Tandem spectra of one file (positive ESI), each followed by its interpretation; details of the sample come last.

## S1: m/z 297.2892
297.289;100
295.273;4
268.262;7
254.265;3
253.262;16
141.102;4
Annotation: Ion C18H37N2O+, likely [M+H]+ of C18H36N2O; structure open. tR 412 s.
Fragment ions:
- 297.289 C18H37N2O+ precursor
- 268.262 C17H34NO+ (loss of CH3N)
- 253.262 C16H33N2+ (loss of C2H4O)
- 141.102 C7H13N2O+ (loss of C11H24)
Candidates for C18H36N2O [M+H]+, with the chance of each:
- 2-(2-tridecyl-4,5-dihydroimidazol-1-yl)ethanol, CCCCCCCCCCCCCC1=NCCN1CCO: 0.46
- 2-(5,5-dimethyl-2-undecyl-4H-imidazol-3-yl)ethanol, CCCCCCCCCCCC1=NC(C)(C)CN1CCO: 0.03
- none of these: 0.51

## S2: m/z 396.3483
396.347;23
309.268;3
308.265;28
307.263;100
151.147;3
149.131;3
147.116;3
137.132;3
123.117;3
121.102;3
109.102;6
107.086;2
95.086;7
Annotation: Best ion formula, uncertain: C24H46NO3+. tR 471 s.
Fragment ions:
- 396.347 C24H46NO3+ precursor
- 307.263 C20H35O2+ (loss of C4H11NO)
- 109.102 C8H13+
- 95.086 C7H11+
Candidates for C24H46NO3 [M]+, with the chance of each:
- CCCCCC=CCC=CCCCCCCCC(=O)OCC[N+](C)(C)CCO (in silico): 0.16
- none of these: 0.84

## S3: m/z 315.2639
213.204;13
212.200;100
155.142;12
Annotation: Tentatively 2-[3-(decanoylamino)propyl-dimethylazaniumyl]acetate, CCCCCCCCCC(=O)NCCC[N+](C)(C)CC(=O)[O-] (C17H34N2O3, [M+H]+). tR 305 s.
Fragment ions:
- 212.200 C13H26NO+ (loss of C4H9NO2)
- 155.142 C10H19O+ (loss of C7H16N2O2)
Candidates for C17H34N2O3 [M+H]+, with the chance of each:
- 2-[3-(decanoylamino)propyl-dimethylazaniumyl]acetate, CCCCCCCCCC(=O)NCCC[N+](C)(C)CC(=O)[O-]: 0.54
- none of these: 0.46

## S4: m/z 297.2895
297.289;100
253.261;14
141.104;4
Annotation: The ion is C18H37N2O+. This scan alone may not settle the call. tR 413 s.
Fragment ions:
- 297.289 C18H37N2O+ precursor
- 253.261 C16H33N2+ (loss of C2H4O)

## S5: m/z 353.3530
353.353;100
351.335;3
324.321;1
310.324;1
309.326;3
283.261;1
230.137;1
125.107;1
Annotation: The ion is C22H45N2O+. This scan alone may not settle the call. tR 503 s.

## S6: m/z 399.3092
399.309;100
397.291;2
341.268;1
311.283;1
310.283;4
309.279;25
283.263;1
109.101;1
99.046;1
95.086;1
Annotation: Candidate ion formulas, none certain: C23H43O5+ (score 0.74, explains 87%). If right, neutral C23H42O5, [M+H]+. tR 512 s.

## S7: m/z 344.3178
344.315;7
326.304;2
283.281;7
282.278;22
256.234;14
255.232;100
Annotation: Best ion formula, uncertain: C20H42NO3+. tR 445 s.
Fragment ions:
- 344.315 C20H42NO3+ precursor
- 282.278 C18H36NO+ (loss of C2H6O2)
- 255.232 C16H31O2+ (loss of C4H11NO)

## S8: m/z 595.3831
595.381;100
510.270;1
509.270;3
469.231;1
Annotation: Best ion formula, uncertain: C33H55O9+. This scan alone may not settle the call. tR 491 s.
Fragment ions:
- 595.381 C33H55O9+ precursor
- 509.270 C27H41O9+ (loss of C6H14)
Candidates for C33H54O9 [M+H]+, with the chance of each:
- CC(C)CCC(O)C(C)C1C(OC2OC(CO)C(O)C(O)C2O)CC2C3CC=C4CC(O)CCC4(C)C3CC(=O)C21C: 0.11
- none of these: 0.89

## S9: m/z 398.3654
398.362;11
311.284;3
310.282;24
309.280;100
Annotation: Tentatively CCCCCCCCC=CCCCCCCCC(=O)OCC[N+](C)(C)CCO or a related isomer (C24H48NO3, [M]+). Likely class: Fatty Acyls. tR 496 s.
Fragment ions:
- 398.362 C24H48NO3+ precursor
- 309.280 C20H37O2+ (loss of C4H11NO)
Candidates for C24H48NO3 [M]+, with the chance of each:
- CCCCCCCCC=CCCCCCCCC(=O)OCC[N+](C)(C)CCO: 0.58
- none of these: 0.42

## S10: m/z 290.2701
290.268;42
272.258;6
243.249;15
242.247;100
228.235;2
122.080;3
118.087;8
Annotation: Ion C16H36NO3+, likely [M+H]+ of C16H35NO3; structure open. tR 374 s.
Fragment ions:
- 290.268 C16H36NO3+ precursor
- 272.258 C16H34NO2+ (loss of H2O)
- 242.247 C15H32NO+ (loss of CH4O2)
- 118.087 C5H12NO2+ (loss of C11H24O)
Candidates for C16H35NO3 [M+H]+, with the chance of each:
- N,N-bis(2-hydroxyethyl)dodecan-1-amine oxide, CCCCCCCCCCCC[N+]([O-])(CCO)CCO: 0.46
- none of these: 0.54

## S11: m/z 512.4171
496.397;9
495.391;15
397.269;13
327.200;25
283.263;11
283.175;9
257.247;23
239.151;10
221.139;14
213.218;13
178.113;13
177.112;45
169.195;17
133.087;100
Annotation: Tentatively Dodecylheptaglycol, CCCCCCCCCCCCOCCOCCOCCOCCOCCOCCOCCO or a related isomer (C26H54O8, [M+NH4]+). Likely class: Organooxygen compounds. tR 507 s.
Fragment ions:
- 495.391 C26H55O8+ (loss of NH3)
- 327.200 C14H31O8+ (loss of C12H27N)
- 283.175 C12H27O7+
- 257.247 C16H33O2+
- 221.139 C10H21O5+
- 177.112 C8H17O4+
- 169.195 C12H25+
- 133.087 C6H13O3+
Candidates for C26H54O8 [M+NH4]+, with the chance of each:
- Dodecylheptaglycol, CCCCCCCCCCCCOCCOCCOCCOCCOCCOCCOCCO: 0.63
- none of these: 0.37

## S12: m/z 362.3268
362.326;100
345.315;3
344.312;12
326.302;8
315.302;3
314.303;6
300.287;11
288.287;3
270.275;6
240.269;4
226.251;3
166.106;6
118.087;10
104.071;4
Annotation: Tentatively 2-[2-[2-[2-(dodecylamino)ethoxy]ethoxy]ethoxy]ethanol, CCCCCCCCCCCCNCCOCCOCCOCCO or a related isomer (C20H43NO4, [M+H]+). This scan alone may not settle the call. tR 395 s.
Fragment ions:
- 362.326 C20H44NO4+ precursor
- 344.312 C20H42NO3+ (loss of H2O)
- 326.302 C20H40NO2+ (loss of 2 H2O)
- 314.303 C19H40NO2+ (loss of CH4O2)
- 300.287 C18H38NO2+ (loss of C2H6O2)
- 288.287 C17H38NO2+ (loss of C3H6O2)
- 240.269 C16H34N+ (loss of C4H10O4)
- 226.251 C15H32N+ (loss of C5H12O4)
- 166.106 C6H16NO4+ (loss of C14H28)
- 118.087 C5H12NO2+
- 104.071 C4H10NO2+
Candidates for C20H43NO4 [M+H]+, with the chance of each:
- 2-[2-[2-[2-(dodecylamino)ethoxy]ethoxy]ethoxy]ethanol, CCCCCCCCCCCCNCCOCCOCCOCCO: 0.70
- none of these: 0.30

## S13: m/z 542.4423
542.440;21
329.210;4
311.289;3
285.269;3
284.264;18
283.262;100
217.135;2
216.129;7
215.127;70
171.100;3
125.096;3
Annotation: Best ion formula, uncertain: C31H60NO6+. tR 522 s.
Fragment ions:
- 542.440 C31H60NO6+ precursor
- 283.262 C18H35O2+
- 215.127 C11H19O4+
Candidates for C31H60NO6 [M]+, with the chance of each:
- CCCCCCCCCCCCCCCC(=O)OCC[N+](C)(C)CCOC(=O)CCCCCCCC(=O)O (in silico): 0.15
- none of these: 0.85

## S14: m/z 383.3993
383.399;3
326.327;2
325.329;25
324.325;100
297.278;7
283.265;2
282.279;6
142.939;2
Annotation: Tentatively trimethyl-[3-(octadecanoylamino)propyl]azanium, CCCCCCCCCCCCCCCCCC(=O)NCCC[N+](C)(C)C or a related isomer (C24H51N2O, [M]+). Likely class: Fatty Acyls. tR 502 s.
Fragment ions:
- 383.399 C24H51N2O+ precursor
- 324.325 C21H42NO+ (loss of C3H9N)
- 282.279 C18H36NO+ (loss of C6H15N)
Candidates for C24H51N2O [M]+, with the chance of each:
- trimethyl-[3-(octadecanoylamino)propyl]azanium, CCCCCCCCCCCCCCCCCC(=O)NCCC[N+](C)(C)C: 0.42
- trimethyl-[2-[methyl(octadecanoyl)amino]ethyl]azanium, CCCCCCCCCCCCCCCCCC(=O)N(C)CC[N+](C)(C)C: 0.04
- none of these: 0.54

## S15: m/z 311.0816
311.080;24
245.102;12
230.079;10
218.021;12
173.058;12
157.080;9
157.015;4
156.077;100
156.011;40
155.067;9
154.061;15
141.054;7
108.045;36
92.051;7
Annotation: Likely Sulfadimethoxine, COc1cc(NS(=O)(=O)c2ccc(N)cc2)nc(OC)n1 (C12H14N4O4S, [M+H]+). tR 262 s.
Fragment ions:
- 311.080 C12H15N4O4S+ precursor
- 245.102 C12H13N4O2+ (loss of H2O2S)
- 156.077 C6H10N3O2+ (loss of C6H5NO2S)
- 156.011 C6H6NO2S+ (loss of C6H9N3O2)
- 154.061 C6H8N3O2+ (loss of C6H7NO2S)
- 141.054 C7H9O3+ (loss of C5H6N4OS)
- 108.045 C6H6NO+
Candidates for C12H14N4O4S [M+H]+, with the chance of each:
- Sulfadimethoxine, COc1cc(NS(=O)(=O)c2ccc(N)cc2)nc(OC)n1: 0.79
- sulphamoprine, COc1cc(OC)nc(NS(=O)(=O)c2ccc(N)cc2)n1: 0.09
- Sulfadoxine, COc1ncnc(NS(=O)(=O)c2ccc(N)cc2)c1OC: 0.05
- none of these: 0.07

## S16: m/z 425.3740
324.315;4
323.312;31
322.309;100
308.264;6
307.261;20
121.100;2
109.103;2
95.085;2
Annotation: Tentatively CCCCCCCCC=CCCCCCCCC(=O)NCCC[N+](C)(C)CC(=O)[O-] or a related isomer (C25H48N2O3, [M+H]+). tR 465 s.
Fragment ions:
- 322.309 C21H40NO+ (loss of C4H9NO2)
- 307.261 C20H35O2+ (loss of C5H14N2O)
Candidates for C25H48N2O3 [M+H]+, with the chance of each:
- CCCCCCCCC=CCCCCCCCC(=O)NCCC[N+](C)(C)CC(=O)[O-]: 0.68
- none of these: 0.32

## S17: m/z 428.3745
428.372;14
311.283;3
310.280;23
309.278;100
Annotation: Tentatively CCCCCCCCC=CCCCCCCCC(=O)OCC[N+](C)(CCO)CCO or a related isomer (C25H50NO4, [M]+). tR 486 s.
Fragment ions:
- 428.372 C25H50NO4+ precursor
- 309.278 C20H37O2+ (loss of C5H13NO2)
Candidates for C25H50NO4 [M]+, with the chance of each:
- CCCCCCCCC=CCCCCCCCC(=O)OCC[N+](C)(CCO)CCO: 0.59
- none of these: 0.41

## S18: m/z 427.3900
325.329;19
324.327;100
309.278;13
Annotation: Tentatively carboxymethyl-dimethyl-[3-(octadecanoylamino)propyl]azanium, CCCCCCCCCCCCCCCCCC(=O)NCCC[N+](C)(C)CC(=O)[O-] or a related isomer (C25H50N2O3, [M+H]+). tR 500 s.
Fragment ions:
- 324.327 C21H42NO+ (loss of C4H9NO2)
- 309.278 C20H37O2+ (loss of C5H14N2O)
Candidates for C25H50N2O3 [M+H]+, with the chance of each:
- carboxymethyl-dimethyl-[3-(octadecanoylamino)propyl]azanium, CCCCCCCCCCCCCCCCCC(=O)NCCC[N+](C)(C)CC(=O)[O-]: 0.69
- CC(C)CCCCCCCCCCCCCCC(=O)NCCC[N+](C)(C)CC(=O)[O-]: 0.06
- none of these: 0.25

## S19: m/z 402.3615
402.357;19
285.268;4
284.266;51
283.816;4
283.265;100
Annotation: Best ion formula, uncertain: C23H48NO4+. tR 475 s.
Fragment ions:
- 402.357 C23H48NO4+ precursor
- 283.265 C18H35O2+ (loss of C5H13NO2)
Candidates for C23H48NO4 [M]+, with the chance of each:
- 2-hexadecanoyloxyethyl-bis(2-hydroxyethyl)-methylazanium, CCCCCCCCCCCCCCCC(=O)OCC[N+](C)(CCO)CCO: 0.47
- none of these: 0.53

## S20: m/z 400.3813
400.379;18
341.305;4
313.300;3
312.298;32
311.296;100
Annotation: Tentatively 2-hydroxyethyl-dimethyl-(2-octadecanoyloxyethyl)azanium, CCCCCCCCCCCCCCCCCC(=O)OCC[N+](C)(C)CCO or a related isomer (C24H50NO3, [M]+). tR 526 s.
Fragment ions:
- 400.379 C24H50NO3+ precursor
- 311.296 C20H39O2+ (loss of C4H11NO)
Candidates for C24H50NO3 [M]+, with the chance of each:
- 2-hydroxyethyl-dimethyl-(2-octadecanoyloxyethyl)azanium, CCCCCCCCCCCCCCCCCC(=O)OCC[N+](C)(C)CCO: 0.59
- none of these: 0.41

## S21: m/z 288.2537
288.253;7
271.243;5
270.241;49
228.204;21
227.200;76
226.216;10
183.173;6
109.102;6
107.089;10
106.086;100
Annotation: Likely Lauryl diethanolamide, CCCCCCCCCCCC(=O)N(CCO)CCO or a close isomer (C16H33NO3, [M+H]+). tR 399 s.
Fragment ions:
- 288.253 C16H34NO3+ precursor
- 270.241 C16H32NO2+ (loss of H2O)
- 227.200 C14H27O2+ (loss of C2H7NO)
- 226.216 C14H28NO+ (loss of C2H6O2)
- 183.173 C12H23O+ (loss of C4H11NO2)
- 109.102 C8H13+ (loss of C8H21NO3)
- 106.086 C4H12NO2+ (loss of C12H22O)
Candidates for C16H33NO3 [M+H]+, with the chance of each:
- Lauryl diethanolamide, CCCCCCCCCCCC(=O)N(CCO)CCO: 0.84
- none of these: 0.16

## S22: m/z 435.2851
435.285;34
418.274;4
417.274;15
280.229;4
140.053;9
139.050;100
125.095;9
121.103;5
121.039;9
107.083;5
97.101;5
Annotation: Ion C24H39N2O5+, likely [M+H]+ of C24H38N2O5; structure open. tR 370 s.
Fragment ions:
- 435.285 C24H39N2O5+ precursor
- 417.274 C24H37N2O4+ (loss of H2O)
- 139.050 C6H7N2O2+
- 125.095 C8H13O+
- 121.103 C9H13+
- 121.039 C6H5N2O+
- 97.101 C7H13+
Candidates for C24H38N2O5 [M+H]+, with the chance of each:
- O=C(O)CCCCCCCCCCCCCCCCC(=O)Nc1ncccc1C(=O)O (in silico): 0.11
- none of these: 0.89

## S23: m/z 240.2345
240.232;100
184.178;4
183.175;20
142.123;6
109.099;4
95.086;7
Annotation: Ion C15H30NO+, likely [M+H]+ of C15H29NO; structure open. tR 356 s.
Fragment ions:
- 240.232 C15H30NO+ precursor
- 183.175 C12H23O+ (loss of C3H7N)
- 142.123 C8H16NO+ (loss of C7H14)
- 95.086 C7H11+ (loss of C8H19NO)

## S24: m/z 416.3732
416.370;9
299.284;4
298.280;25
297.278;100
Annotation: Best ion formula, uncertain: C24H50NO4+. tR 494 s.
Fragment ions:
- 416.370 C24H50NO4+ precursor
- 297.278 C19H37O2+ (loss of C5H13NO2)
Candidates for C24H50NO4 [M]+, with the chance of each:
- CCCCCCCCCCCCCCCCC(=O)OCC[N+](C)(CCO)CCO (in silico): 0.11
- none of these: 0.89

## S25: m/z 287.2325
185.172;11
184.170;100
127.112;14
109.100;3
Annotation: Likely carboxymethyl-dimethyl-[3-(octanoylamino)propyl]azanium, CCCCCCCC(=O)NCCC[N+](C)(C)CC(=O)[O-] (C15H30N2O3, [M+H]+). tR 245 s.
Fragment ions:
- 184.170 C11H22NO+ (loss of C4H9NO2)
- 127.112 C8H15O+ (loss of C7H16N2O2)
Candidates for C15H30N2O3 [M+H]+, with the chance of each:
- carboxymethyl-dimethyl-[3-(octanoylamino)propyl]azanium, CCCCCCCC(=O)NCCC[N+](C)(C)CC(=O)[O-]: 0.82
- none of these: 0.18

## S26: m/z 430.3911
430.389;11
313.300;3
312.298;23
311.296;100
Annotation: Tentatively bis(2-hydroxyethyl)-methyl-(2-octadecanoyloxyethyl)azanium, CCCCCCCCCCCCCCCCCC(=O)OCC[N+](C)(CCO)CCO or a related isomer (C25H52NO4, [M]+). tR 516 s.
Fragment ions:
- 430.389 C25H52NO4+ precursor
- 311.296 C20H39O2+ (loss of C5H13NO2)
Candidates, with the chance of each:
- bis(2-hydroxyethyl)-methyl-(2-octadecanoyloxyethyl)azanium, CCCCCCCCCCCCCCCCCC(=O)OCC[N+](C)(CCO)CCO as [M]+: 0.62
- 2-(2-prop-2-enoxyethoxy)ethyl octadecanoate, C=CCOCCOCCOC(=O)CCCCCCCCCCCCCCCCC as [M+NH4]+: 0.04
- 2-[2-[2-(methylamino)ethoxy]ethoxy]ethyl octadecanoate, CCCCCCCCCCCCCCCCCC(=O)OCCOCCOCCNC as [M+H]+: 0.03
- none of these: 0.31

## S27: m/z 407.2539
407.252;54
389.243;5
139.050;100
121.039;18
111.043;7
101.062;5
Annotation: Best ion formula, uncertain: C22H35N2O5+. tR 348 s.
Fragment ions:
- 407.252 C22H35N2O5+ precursor
- 389.243 C22H33N2O4+ (loss of H2O)
- 139.050 C6H7N2O2+
- 121.039 C6H5N2O+
- 111.043 C6H7O2+

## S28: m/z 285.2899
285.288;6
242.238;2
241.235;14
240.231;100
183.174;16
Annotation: Likely N-[3-(Dimethylamino)propyl]dodecanamide, CCCCCCCCCCCC(=O)NCCCN(C)C or a close isomer (C17H36N2O, [M+H]+). Likely class: Fatty Acyls. tR 365 s.
Fragment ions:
- 285.288 C17H37N2O+ precursor
- 240.231 C15H30NO+ (loss of C2H7N)
- 183.174 C12H23O+ (loss of C5H14N2)
Candidates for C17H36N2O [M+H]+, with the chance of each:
- N-[3-(Dimethylamino)propyl]dodecanamide, CCCCCCCCCCCC(=O)NCCCN(C)C: 0.90
- none of these: 0.10

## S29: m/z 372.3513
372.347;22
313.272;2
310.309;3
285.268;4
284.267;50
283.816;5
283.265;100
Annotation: Tentatively 2-hexadecanoyloxyethyl-(2-hydroxyethyl)-dimethylazanium, CCCCCCCCCCCCCCCC(=O)OCC[N+](C)(C)CCO or a related isomer (C22H46NO3, [M]+). tR 487 s.
Fragment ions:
- 372.347 C22H46NO3+ precursor
- 283.265 C18H35O2+ (loss of C4H11NO)
Candidates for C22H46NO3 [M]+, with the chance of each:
- 2-hexadecanoyloxyethyl-(2-hydroxyethyl)-dimethylazanium, CCCCCCCCCCCCCCCC(=O)OCC[N+](C)(C)CCO: 0.63
- none of these: 0.37

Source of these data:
Study organism: Homo sapiens
Instrument: maXis
Health: no asthma
Material: child mattress dust
Data set: Mattress Dust
Keywords: asthma
